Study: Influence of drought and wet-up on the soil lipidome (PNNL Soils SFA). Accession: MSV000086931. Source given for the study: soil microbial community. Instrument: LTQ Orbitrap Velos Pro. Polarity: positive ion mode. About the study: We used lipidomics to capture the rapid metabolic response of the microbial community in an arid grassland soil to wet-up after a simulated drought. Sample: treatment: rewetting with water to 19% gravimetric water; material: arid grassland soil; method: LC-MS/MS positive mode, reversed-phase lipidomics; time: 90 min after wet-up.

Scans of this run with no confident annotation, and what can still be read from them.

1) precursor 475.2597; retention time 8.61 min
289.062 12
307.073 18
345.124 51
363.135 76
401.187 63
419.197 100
Losses from the precursor: C4H8 to 419.197. Tentative formulas, best first: C27H40O5P+ (100% of fragment height). If right, neutral C27H39O5P, [M+H]+. Under C27H40O5P+: fragment formulas: 419.197 C23H32O5P+, 401.187 C23H30O4P+, 363.135 C19H24O5P+, 345.124 C19H22O4P+, 307.073 C15H16O5P+, 289.062 C15H14O4P+.

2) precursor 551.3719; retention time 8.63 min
275.127 22 C16H19O4+
277.143 17 C16H21O4+
289.143 12 C17H21O4+
339.195 18 C22H27O3+
341.174 28 C21H25O4+
343.190 12 C21H27O4+
357.205 19 C22H29O4+
359.184 100 C21H27O5+
397.237 16 C25H33O4+
427.247 15 C26H35O5+
Likely formula C35H50O5 ([M+H]+, ion C35H51O5+). Confidence 0.74.

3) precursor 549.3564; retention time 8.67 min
275.127 13
277.143 21
293.138 13
355.190 27 C23H23N4+
357.169 100 C22H21N4O+
407.221 21 C27H27N4+
413.231 13 C26H29N4O+
425.231 35 C27H29N4O+
481.293 34 C31H37N4O+
549.353 26 precursor
Best ion formula, uncertain: C36H45N4O+. A better scan would help confirm this. Confidence 0.71.

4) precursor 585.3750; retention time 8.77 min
133.086 9
239.092 5 C12H15O5+
275.127 8 C16H19O4+
277.106 19 C15H17O5+
279.122 17 C15H19O5+
293.138 100 C16H21O5+
317.137 6 C18H21O5+
333.169 10 C19H25O5+
347.186 4
359.184 25 C21H27O5+
Best ion formula, uncertain: C35H53O7+. Confidence 0.78.

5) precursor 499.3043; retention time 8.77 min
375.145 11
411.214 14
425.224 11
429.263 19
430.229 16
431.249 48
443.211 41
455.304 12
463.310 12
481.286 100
Best ion formula, uncertain: C30H43O6+. A better scan would help confirm this. Much of the strong signal is not assigned to this ion.

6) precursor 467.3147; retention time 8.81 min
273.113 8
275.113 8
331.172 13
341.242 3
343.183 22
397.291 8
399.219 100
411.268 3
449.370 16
Composition C30H43O4+; not identified further. A better scan would help confirm this. Much of the strong signal is not assigned to this ion.

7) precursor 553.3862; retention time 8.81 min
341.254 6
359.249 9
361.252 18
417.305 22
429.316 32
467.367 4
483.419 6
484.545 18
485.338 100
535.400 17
Composition C35H53O5+; not identified further. A better scan would help confirm this.

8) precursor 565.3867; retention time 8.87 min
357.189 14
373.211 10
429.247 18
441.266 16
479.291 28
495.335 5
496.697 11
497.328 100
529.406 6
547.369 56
Best ion formula, uncertain: C36H53O5+. A better scan would help confirm this.
